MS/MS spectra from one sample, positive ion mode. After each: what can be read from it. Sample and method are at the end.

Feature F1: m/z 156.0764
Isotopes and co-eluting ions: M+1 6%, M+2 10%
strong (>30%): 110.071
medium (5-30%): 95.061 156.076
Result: [M+H]+ of C6H9N3O2: histidine, NC(Cc1c[nH]cn1)C(=O)O. RT 8.9 min. CE 35.
Possible structures for C6H9N3O2 [M+H]+ (probability): histidine, NC(Cc1c[nH]cn1)C(=O)O (95%); not listed (5%)

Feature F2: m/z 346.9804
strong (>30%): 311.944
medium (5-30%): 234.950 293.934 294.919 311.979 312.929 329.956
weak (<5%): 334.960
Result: Reads as inorganic or metal-containing ion. RT 20.2 min. CE 35.

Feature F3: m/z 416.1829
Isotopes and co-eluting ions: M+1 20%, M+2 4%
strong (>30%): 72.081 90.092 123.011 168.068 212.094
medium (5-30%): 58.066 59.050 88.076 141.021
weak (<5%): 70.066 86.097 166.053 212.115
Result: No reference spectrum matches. Ranked ion formulas (unconfirmed): C18H30N3O6S+, score 0.52. If right, neutral C18H29N3O6S, [M+H]+. Low-mass fragments fit 90.092 C4H12NO+, 88.076 C4H10NO+, 72.081 C4H10N+, 59.050 C3H7O+, 58.066 C3H8N+. RT 5.3 min. CE 70.

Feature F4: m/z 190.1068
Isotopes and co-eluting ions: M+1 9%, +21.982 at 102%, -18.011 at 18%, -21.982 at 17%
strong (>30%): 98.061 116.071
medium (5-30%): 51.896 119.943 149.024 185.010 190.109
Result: The ion is C8H16NO4+. Likely class: Carboxylic acids and derivatives. A better scan would help confirm this. RT 18.0 min. CE 35.

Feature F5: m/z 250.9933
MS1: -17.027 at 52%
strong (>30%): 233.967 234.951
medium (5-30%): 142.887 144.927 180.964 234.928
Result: Reads as inorganic or metal-containing ion. RT 22.6 min. CE 35.

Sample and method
Sample origin: Mus musculus
Instrument: Thermo Q Exactive Orbitrap
Run details: time: embryonic day 18; health: normal pregnancy (euglycemic); material: maternal serum; treatment: 13C-glucose infusion of dam for 3 hours; genotype: wild type dam; chromatography: HILIC; SeQuant ZIC-HILIC (150 x 2.1mm,5um)
Dataset: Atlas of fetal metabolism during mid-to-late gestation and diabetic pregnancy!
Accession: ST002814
